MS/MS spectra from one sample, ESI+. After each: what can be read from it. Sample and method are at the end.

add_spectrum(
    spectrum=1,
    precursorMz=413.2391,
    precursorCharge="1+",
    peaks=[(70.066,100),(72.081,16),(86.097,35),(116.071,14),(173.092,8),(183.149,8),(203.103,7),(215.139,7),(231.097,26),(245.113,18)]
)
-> Ion C19H33N4O6+, likely [M+H]+ of C19H32N4O6; structure open. RT 7.5 min.
Peak assignments: m/z 245.113 C10H17N2O5+; m/z 231.097 C9H15N2O5+; m/z 215.139 C10H19N2O3+; m/z 203.103 C8H15N2O4+; m/z 183.149 C10H19N2O+; m/z 173.092 C7H13N2O3+; m/z 116.071 C5H10NO2+; m/z 86.097 C5H12N+; m/z 72.081 C4H10N+; m/z 70.066 C4H8N+

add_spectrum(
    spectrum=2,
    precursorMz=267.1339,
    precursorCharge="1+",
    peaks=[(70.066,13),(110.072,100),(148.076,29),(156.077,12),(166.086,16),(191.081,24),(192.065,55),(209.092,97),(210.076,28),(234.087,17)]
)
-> Ion formula C13H19N2O4+; adduct and structure open. This scan alone may not settle the call. RT 7.4 min.
Peak assignments: m/z 210.076 C10H12NO4+; m/z 209.092 C10H13N2O3+; m/z 192.065 C10H10NO3+; m/z 191.081 C10H11N2O2+; m/z 166.086 C9H12NO2+; m/z 148.076 C9H10NO+; m/z 70.066 C4H8N+

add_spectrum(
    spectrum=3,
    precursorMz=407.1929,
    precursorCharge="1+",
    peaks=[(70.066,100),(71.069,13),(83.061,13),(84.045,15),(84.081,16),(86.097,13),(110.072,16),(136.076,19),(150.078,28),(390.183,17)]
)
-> [M+H]+ of C19H26N4O6; a weak lead is Gln-Pro-Tyr, NC(=O)CCC(N)C(=O)N1CCCC1C(=O)NC(Cc1ccc(O)cc1)C(=O)O or something close to it. RT 7.2 min.
Peak assignments: m/z 136.076 C8H10NO+; m/z 110.072 C5H8N3+; m/z 86.097 C5H12N+; m/z 84.081 C5H10N+; m/z 84.045 C4H6NO+; m/z 83.061 C4H7N2+; m/z 70.066 C4H8N+
Candidates for C19H26N4O6 [M+H]+, with the chance of each: Gln-Pro-Tyr, NC(=O)CCC(N)C(=O)N1CCCC1C(=O)NC(Cc1ccc(O)cc1)C(=O)O (19%); not listed (81%)

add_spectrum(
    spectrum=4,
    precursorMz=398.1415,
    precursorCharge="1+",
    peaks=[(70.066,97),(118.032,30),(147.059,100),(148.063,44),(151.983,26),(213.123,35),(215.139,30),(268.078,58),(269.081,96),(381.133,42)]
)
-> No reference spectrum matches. Formula: undetermined. RT 7.3 min.

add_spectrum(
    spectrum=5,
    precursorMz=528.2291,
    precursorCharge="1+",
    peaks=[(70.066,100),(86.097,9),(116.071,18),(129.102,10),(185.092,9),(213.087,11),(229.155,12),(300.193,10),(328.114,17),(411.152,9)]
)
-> Ion C22H34N5O10+, likely [M+H]+ of C22H33N5O10; structure open. RT 7.4 min.
Peak assignments: m/z 411.152 C17H23N4O8+; m/z 328.114 C13H18N3O7+; m/z 300.193 C14H26N3O4+; m/z 229.155 C11H21N2O3+; m/z 213.087 C9H13N2O4+; m/z 185.092 C8H13N2O3+; m/z 129.102 C6H13N2O+; m/z 116.071 C5H10NO2+; m/z 86.097 C5H12N+; m/z 70.066 C4H8N+

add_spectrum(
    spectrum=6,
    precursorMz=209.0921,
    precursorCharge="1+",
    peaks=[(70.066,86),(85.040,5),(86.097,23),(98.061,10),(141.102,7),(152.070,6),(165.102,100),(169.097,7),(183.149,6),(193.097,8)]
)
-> Best ion formula, uncertain: C10H13N2O3+. RT 7.0 min.
Peak assignments: m/z 165.102 C9H13N2O+; m/z 152.070 C8H10NO2+; m/z 98.061 C5H8NO+; m/z 85.040 C3H5N2O+; m/z 70.066 C4H8N+

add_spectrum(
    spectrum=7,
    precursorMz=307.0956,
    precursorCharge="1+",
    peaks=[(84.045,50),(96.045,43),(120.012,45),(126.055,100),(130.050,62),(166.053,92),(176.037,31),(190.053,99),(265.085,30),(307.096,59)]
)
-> Ion C11H19N2O6S+, likely [M+H]+ of C11H18N2O6S; structure open. Class: Carboxylic acids and derivatives. RT 7.1 min.
Peak assignments: m/z 307.096 precursor; m/z 265.085 C9H17N2O5S+; m/z 190.053 C7H12NO3S+; m/z 176.037 C6H10NO3S+; m/z 166.053 C5H12NO3S+; m/z 130.050 C5H8NO3+; m/z 126.055 C6H8NO2+; m/z 120.012 C3H6NO2S+; m/z 96.045 C5H6NO+; m/z 84.045 C4H6NO+

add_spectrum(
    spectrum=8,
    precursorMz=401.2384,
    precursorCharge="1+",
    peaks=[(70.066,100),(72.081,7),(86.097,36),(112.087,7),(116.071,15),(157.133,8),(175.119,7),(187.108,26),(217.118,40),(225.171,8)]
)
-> Ion C18H33N4O6+, likely [M+H]+ of C18H32N4O6; structure open. This scan alone may not settle the call. RT 7.5 min.
Peak assignments: m/z 225.171 C11H21N4O+; m/z 217.118 C9H17N2O4+; m/z 187.108 C8H15N2O3+; m/z 175.119 C6H15N4O2+; m/z 157.133 C8H17N2O+; m/z 116.071 C5H10NO2+; m/z 112.087 C5H10N3+; m/z 86.097 C5H12N+; m/z 72.081 C4H10N+; m/z 70.066 C4H8N+

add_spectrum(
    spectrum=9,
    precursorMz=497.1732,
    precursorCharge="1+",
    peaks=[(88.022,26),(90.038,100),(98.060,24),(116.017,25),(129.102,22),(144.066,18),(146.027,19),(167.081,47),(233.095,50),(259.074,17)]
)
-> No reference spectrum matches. Tentative formulas, best first: C18H33N4O8S2+, score 0.10. Fragments with one fitting formula: 167.081 C8H11N2O2+, 144.066 C6H10NO3+, 129.102 C6H13N2O+, 98.060 C5H8NO+. RT 7.4 min.

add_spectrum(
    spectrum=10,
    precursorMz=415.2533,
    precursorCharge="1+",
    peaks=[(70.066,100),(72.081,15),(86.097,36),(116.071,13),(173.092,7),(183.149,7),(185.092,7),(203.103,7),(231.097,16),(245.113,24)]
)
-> Ion C19H35N4O6+, likely [M+H]+ of C19H34N4O6; structure open. RT 7.5 min.
Peak assignments: m/z 245.113 C10H17N2O5+; m/z 231.097 C9H15N2O5+; m/z 203.103 C8H15N2O4+; m/z 185.092 C8H13N2O3+; m/z 183.149 C10H19N2O+; m/z 173.092 C7H13N2O3+; m/z 116.071 C5H10NO2+; m/z 86.097 C5H12N+; m/z 72.081 C4H10N+; m/z 70.066 C4H8N+

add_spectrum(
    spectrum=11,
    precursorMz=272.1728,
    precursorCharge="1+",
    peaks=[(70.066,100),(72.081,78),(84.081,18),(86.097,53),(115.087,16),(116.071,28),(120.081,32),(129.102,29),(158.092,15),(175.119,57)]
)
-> Best ion formula, uncertain: C11H22N5O3+. RT 7.2 min.
Peak assignments: m/z 175.119 C6H15N4O2+; m/z 158.092 C6H12N3O2+; m/z 129.102 C6H13N2O+; m/z 120.081 C8H10N+; m/z 116.071 C5H10NO2+; m/z 115.087 C5H11N2O+; m/z 86.097 C5H12N+; m/z 84.081 C5H10N+; m/z 72.081 C4H10N+; m/z 70.066 C4H8N+

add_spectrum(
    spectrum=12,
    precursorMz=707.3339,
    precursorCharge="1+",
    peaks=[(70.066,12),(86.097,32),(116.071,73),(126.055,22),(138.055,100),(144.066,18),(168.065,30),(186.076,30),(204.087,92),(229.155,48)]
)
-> Ion C30H51N4O15+, likely [M+H]+ of C30H50N4O15; structure open. RT 7.3 min.
Peak assignments: m/z 229.155 C11H21N2O3+; m/z 204.087 C8H14NO5+; m/z 186.076 C8H12NO4+; m/z 168.065 C8H10NO3+; m/z 144.066 C6H10NO3+; m/z 138.055 C7H8NO2+; m/z 126.055 C6H8NO2+; m/z 116.071 C5H10NO2+; m/z 86.097 C5H12N+; m/z 70.066 C4H8N+

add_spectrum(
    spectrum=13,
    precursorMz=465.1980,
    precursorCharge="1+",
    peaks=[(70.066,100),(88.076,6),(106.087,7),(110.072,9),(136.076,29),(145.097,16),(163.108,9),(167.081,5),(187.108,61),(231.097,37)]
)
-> Best ion formula, uncertain: C21H29N4O8+. This spectrum alone may not be enough to confirm it. RT 7.4 min.
Peak assignments: m/z 231.097 C9H15N2O5+; m/z 187.108 C8H15N2O3+; m/z 167.081 C8H11N2O2+; m/z 163.108 C6H15N2O3+; m/z 145.097 C6H13N2O2+; m/z 136.076 C8H10NO+; m/z 110.072 C5H8N3+; m/z 106.087 C4H12NO2+; m/z 88.076 C4H10NO+; m/z 70.066 C4H8N+

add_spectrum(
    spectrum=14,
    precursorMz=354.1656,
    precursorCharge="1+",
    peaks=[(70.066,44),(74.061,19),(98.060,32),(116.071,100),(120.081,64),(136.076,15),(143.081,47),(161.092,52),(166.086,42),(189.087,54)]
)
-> [M+H]+ of C16H23N3O6; probably Ser-Thr-Phe, CC(O)C(NC(=O)C(N)CO)C(=O)NC(Cc1ccccc1)C(=O)O or a near isomer. RT 7.5 min.
Peak assignments: m/z 189.087 C7H13N2O4+; m/z 166.086 C9H12NO2+; m/z 161.092 C6H13N2O3+; m/z 143.081 C6H11N2O2+; m/z 136.076 C8H10NO+; m/z 120.081 C8H10N+; m/z 116.071 C5H10NO2+; m/z 98.060 C5H8NO+; m/z 74.061 C3H8NO+; m/z 70.066 C4H8N+
Candidates for C16H23N3O6 [M+H]+, with the chance of each: Ser-Thr-Phe, CC(O)C(NC(=O)C(N)CO)C(=O)NC(Cc1ccccc1)C(=O)O (72%); not listed (28%)

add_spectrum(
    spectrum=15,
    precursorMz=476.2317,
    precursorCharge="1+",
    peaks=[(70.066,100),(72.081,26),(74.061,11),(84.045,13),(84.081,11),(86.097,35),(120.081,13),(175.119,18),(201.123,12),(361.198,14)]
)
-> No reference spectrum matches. Formula: undetermined. Fragments with one fitting formula: 120.081 C8H10N+, 86.097 C5H12N+, 84.081 C5H10N+. RT 7.4 min.

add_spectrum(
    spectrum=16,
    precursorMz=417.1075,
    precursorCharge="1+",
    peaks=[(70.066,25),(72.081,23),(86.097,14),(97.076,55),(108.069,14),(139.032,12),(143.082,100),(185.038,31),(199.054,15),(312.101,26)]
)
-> [M+H]+ of C15H20N4O8S; a weak lead is O-Carbamoyl-deacetylcephalosporin C, NC(=O)OCC1=C(C(=O)O)N2C(=O)C(NC(=O)CCCC(N)C(=O)O)C2SC1 or something close to it. RT 7.0 min.
Peak assignments: m/z 312.101 C13H18N3O4S+; m/z 199.054 C8H11N2O2S+; m/z 143.082 C6H11N2O2+; m/z 139.032 C6H7N2S+; m/z 108.069 C6H8N2+•; m/z 97.076 C5H9N2+; m/z 86.097 C5H12N+; m/z 72.081 C4H10N+; m/z 70.066 C4H8N+
Candidates for C15H20N4O8S [M+H]+, with the chance of each: O-Carbamoyl-deacetylcephalosporin C, NC(=O)OCC1=C(C(=O)O)N2C(=O)C(NC(=O)CCCC(N)C(=O)O)C2SC1 (43%); not listed (57%)

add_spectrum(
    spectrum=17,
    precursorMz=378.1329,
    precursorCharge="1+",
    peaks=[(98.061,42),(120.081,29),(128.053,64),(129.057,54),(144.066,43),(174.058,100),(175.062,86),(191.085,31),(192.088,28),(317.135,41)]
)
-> Best ion formula, uncertain: C14H24N3O7S+. RT 7.1 min.
Peak assignments: m/z 317.135 C13H21N2O7+; m/z 191.085 C7H15N2O2S+; m/z 174.058 C7H12NO2S+; m/z 144.066 C6H10NO3+; m/z 129.057 C9H7N+•; m/z 128.053 C6H10NS+; m/z 120.081 C8H10N+; m/z 98.061 C5H8NO+

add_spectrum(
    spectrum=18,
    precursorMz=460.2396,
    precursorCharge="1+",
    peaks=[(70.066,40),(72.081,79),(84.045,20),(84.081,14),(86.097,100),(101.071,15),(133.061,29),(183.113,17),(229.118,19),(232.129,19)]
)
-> Ion C19H34N5O8+, likely [M+H]+ of C19H33N5O8; structure open. RT 7.5 min.
Peak assignments: m/z 232.129 C9H18N3O4+; m/z 229.118 C10H17N2O4+; m/z 183.113 C9H15N2O2+; m/z 133.061 C4H9N2O3+; m/z 101.071 C4H9N2O+; m/z 86.097 C5H12N+; m/z 84.081 C5H10N+; m/z 84.045 C4H6NO+; m/z 72.081 C4H10N+; m/z 70.066 C4H8N+

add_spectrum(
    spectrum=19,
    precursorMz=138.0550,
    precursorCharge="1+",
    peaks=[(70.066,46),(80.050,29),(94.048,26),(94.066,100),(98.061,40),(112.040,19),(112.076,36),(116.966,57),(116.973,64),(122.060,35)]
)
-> Ion formula C7H8NO2+; adduct and structure open. RT 7.2 min.

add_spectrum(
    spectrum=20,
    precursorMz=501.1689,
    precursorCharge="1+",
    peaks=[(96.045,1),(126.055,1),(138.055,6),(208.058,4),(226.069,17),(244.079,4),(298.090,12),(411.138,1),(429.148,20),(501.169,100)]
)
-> Likely (NAG)(anNAM)-None, CC(=O)NC1C(OC2C3COC(O3)C(NC(C)=O)C2OC(C)C(=O)O)OC(CO)C(O)C1O (C19H30N2O12, [M+Na]+). RT 7.0 min.
Peak assignments: m/z 501.169 precursor; m/z 429.148 C16H26N2NaO10+; m/z 411.138 C16H24N2NaO9+; m/z 298.090 C11H17NNaO7+; m/z 244.079 C8H15NNaO6+; m/z 226.069 C8H13NNaO5+; m/z 208.058 C8H11NNaO4+; m/z 138.055 C7H8NO2+; m/z 126.055 C6H8NO2+; m/z 96.045 C5H6NO+
Candidates for C19H30N2O12 [M+Na]+, with the chance of each: (NAG)(anNAM)-None, CC(=O)NC1C(OC2C3COC(O3)C(NC(C)=O)C2OC(C)C(=O)O)OC(CO)C(O)C1O (77%); not listed (23%)

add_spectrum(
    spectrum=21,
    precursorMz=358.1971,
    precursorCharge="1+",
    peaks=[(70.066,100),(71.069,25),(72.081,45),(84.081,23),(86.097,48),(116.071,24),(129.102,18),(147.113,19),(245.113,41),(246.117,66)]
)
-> [M+H]+ of C16H27N3O6; a weak lead is Ile-Pro-Glu, CCC(C)C(N)C(=O)N1CCCC1C(=O)NC(CCC(=O)O)C(=O)O or something close to it. RT 7.2 min.
Peak assignments: m/z 245.113 C10H17N2O5+; m/z 147.113 C6H15N2O2+; m/z 129.102 C6H13N2O+; m/z 116.071 C5H10NO2+; m/z 86.097 C5H12N+; m/z 84.081 C5H10N+; m/z 72.081 C4H10N+; m/z 70.066 C4H8N+
Candidates for C16H27N3O6 [M+H]+, with the chance of each: Ile-Pro-Glu, CCC(C)C(N)C(=O)N1CCCC1C(=O)NC(CCC(=O)O)C(=O)O (8%); Leu-Pro-Glu, CC(C)CC(N)C(=O)N1CCCC1C(=O)NC(CCC(=O)O)C(=O)O (4%); not listed (88%)

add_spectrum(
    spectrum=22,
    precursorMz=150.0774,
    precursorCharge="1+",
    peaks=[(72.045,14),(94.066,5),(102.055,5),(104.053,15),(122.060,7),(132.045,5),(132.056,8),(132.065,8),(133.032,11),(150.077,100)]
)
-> Best ion formula, uncertain: C6H8N5+. This scan alone may not settle the call. RT 7.2 min.

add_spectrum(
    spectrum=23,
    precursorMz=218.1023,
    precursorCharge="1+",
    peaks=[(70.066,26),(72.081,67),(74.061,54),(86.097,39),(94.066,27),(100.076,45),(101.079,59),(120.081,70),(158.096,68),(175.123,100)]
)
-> Ion formula C9H16NO5+; adduct and structure open. This ion alone may not settle the call. RT 7.5 min.
Peak assignments: m/z 120.081 C8H10N+; m/z 100.076 C5H10NO+; m/z 94.066 C6H8N+; m/z 86.097 C5H12N+; m/z 74.061 C3H8NO+; m/z 72.081 C4H10N+; m/z 70.066 C4H8N+

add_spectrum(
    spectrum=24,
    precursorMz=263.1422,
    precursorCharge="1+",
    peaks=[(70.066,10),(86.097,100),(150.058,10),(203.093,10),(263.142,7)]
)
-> Ion C11H23N2O3S+, likely [M+H]+ of C11H22N2O3S; structure open. Class: Carboxylic acids and derivatives. RT 7.2 min.
Peak assignments: m/z 263.142 precursor; m/z 150.058 C5H12NO2S+; m/z 86.097 C5H12N+; m/z 70.066 C4H8N+
Candidates for C11H22N2O3S [M+H]+, with the chance of each: Leu-met, CSCCC(NC(=O)C(N)CC(C)C)C(=O)O (17%); H-Ile-Met-OH, CCC(C)C(N)C(=O)NC(CCSC)C(=O)O (7%); not listed (76%)

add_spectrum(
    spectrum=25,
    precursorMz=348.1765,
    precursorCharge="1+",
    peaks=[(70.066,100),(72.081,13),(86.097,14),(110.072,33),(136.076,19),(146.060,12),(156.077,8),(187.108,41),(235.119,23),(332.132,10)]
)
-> Best ion formula, uncertain: C14H26N3O7+. This scan alone may not settle the call. RT 7.2 min.
Peak assignments: m/z 187.108 C8H15N2O3+; m/z 156.077 C6H10N3O2+; m/z 146.060 C9H8NO+; m/z 136.076 C8H10NO+; m/z 110.072 C5H8N3+; m/z 86.097 C5H12N+; m/z 72.081 C4H10N+; m/z 70.066 C4H8N+

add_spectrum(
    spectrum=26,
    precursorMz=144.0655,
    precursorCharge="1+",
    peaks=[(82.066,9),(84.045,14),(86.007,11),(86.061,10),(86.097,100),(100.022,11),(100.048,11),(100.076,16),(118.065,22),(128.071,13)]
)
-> Ion formula C6H10NO3+; adduct and structure open. Much of the strong signal is not assigned to this ion. RT 7.4 min.

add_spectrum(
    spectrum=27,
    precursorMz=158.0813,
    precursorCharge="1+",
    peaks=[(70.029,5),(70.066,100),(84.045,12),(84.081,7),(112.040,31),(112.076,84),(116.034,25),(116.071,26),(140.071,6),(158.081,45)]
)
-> Likely N-acetylproline, CC(=O)N1CCCC1C(=O)O (C7H11NO3, [M+H]+). Class: Carboxylic acids and derivatives. RT 7.4 min.
Peak assignments: m/z 158.081 precursor; m/z 140.071 C7H10NO2+; m/z 116.071 C5H10NO2+; m/z 116.034 C4H6NO3+; m/z 112.076 C6H10NO+; m/z 112.040 C5H6NO2+; m/z 84.081 C5H10N+; m/z 84.045 C4H6NO+; m/z 70.066 C4H8N+ pyrrolinium (proline/pyrrolidine immonium); m/z 70.029 C3H4NO+
Candidates for C7H11NO3 [M+H]+, with the chance of each: N-acetylproline, CC(=O)N1CCCC1C(=O)O (79%); not listed (21%)

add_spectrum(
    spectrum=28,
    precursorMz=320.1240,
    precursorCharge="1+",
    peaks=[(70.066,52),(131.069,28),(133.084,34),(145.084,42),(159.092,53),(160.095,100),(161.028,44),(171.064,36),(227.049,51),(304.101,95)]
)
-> Ion formula C15H18N3O5+; adduct and structure open. Class: Carboxylic acids and derivatives. RT 7.0 min.
Peak assignments: m/z 171.064 C6H9N3O3+•; m/z 159.092 C10H11N2+; m/z 70.066 C4H8N+

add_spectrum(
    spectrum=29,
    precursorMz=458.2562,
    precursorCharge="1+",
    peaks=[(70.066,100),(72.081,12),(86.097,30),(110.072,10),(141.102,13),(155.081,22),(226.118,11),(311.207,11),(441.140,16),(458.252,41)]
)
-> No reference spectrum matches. Formula: undetermined. Fragments with one fitting formula: 155.081 C7H11N2O2+, 141.102 C7H13N2O+, 110.072 C5H8N3+, 86.097 C5H12N+. RT 7.6 min.

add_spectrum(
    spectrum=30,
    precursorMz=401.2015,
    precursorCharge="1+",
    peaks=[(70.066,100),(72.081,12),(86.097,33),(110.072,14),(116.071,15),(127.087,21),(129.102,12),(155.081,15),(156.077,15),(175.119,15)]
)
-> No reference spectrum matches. Formula: undetermined. Fragments with one fitting formula: 156.077 C6H10N3O2+, 155.081 C7H11N2O2+, 129.102 C6H13N2O+, 127.087 C6H11N2O+, 116.071 C5H10NO2+, 110.072 C5H8N3+, 86.097 C5H12N+. RT 7.3 min.

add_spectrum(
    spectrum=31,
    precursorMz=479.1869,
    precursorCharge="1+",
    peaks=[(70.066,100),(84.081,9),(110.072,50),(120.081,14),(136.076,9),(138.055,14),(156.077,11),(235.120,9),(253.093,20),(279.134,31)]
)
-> [M+H-H2O]+ of C19H32N2O13; probably (NAG)(NAM)-None, CC(=O)NC1C(OC2C(CO)OC(O)C(NC(C)=O)C2OC(C)C(=O)O)OC(CO)C(O)C1O or a near isomer. This scan alone may not settle the call. RT 7.4 min.
Peak assignments: m/z 279.134 C14H19N2O4+; m/z 138.055 C7H8NO2+; m/z 136.076 C8H10NO+; m/z 120.081 C8H10N+; m/z 84.081 C5H10N+; m/z 70.066 C4H8N+
Candidates, with the chance of each: (NAG)(NAM)-None, CC(=O)NC1C(OC2C(CO)OC(O)C(NC(C)=O)C2OC(C)C(=O)O)OC(CO)C(O)C1O as [M+H-H2O]+ (13%); (NAG)(anNAM)-None, CC(=O)NC1C(OC2C3COC(O3)C(NC(C)=O)C2OC(C)C(=O)O)OC(CO)C(O)C1O as [M+H]+ (4%); not listed (83%)

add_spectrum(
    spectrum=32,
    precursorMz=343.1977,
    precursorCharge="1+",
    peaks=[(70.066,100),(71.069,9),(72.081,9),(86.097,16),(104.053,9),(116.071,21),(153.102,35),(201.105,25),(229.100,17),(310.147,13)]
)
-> Ion C15H27N4O5+, likely [M+H]+ of C15H26N4O5; structure open. This scan alone may not settle the call. RT 7.5 min.
Peak assignments: m/z 153.102 C8H13N2O+; m/z 116.071 C5H10NO2+; m/z 86.097 C5H12N+; m/z 72.081 C4H10N+; m/z 70.066 C4H8N+

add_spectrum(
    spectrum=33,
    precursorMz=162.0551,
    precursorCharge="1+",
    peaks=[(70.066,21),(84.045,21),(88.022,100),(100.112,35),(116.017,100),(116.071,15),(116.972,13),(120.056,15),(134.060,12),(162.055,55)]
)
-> Best ion formula, uncertain: C9H8NO2+. This scan alone may not settle the call. Much of the strong signal is not assigned to this ion. RT 7.3 min.

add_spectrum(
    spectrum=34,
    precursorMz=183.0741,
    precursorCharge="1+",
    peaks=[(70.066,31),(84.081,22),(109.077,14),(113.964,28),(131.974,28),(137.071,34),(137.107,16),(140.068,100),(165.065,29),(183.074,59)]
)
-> Ion formula C6H12N2NaO3+; adduct and structure open. This ion alone may not settle the call. RT 7.0 min.

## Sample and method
Organism or sample type: Streptomyces clavuligerus
Instrument: Q Exactive
Extract: methanol
Genotype: nocE overexpression
Project: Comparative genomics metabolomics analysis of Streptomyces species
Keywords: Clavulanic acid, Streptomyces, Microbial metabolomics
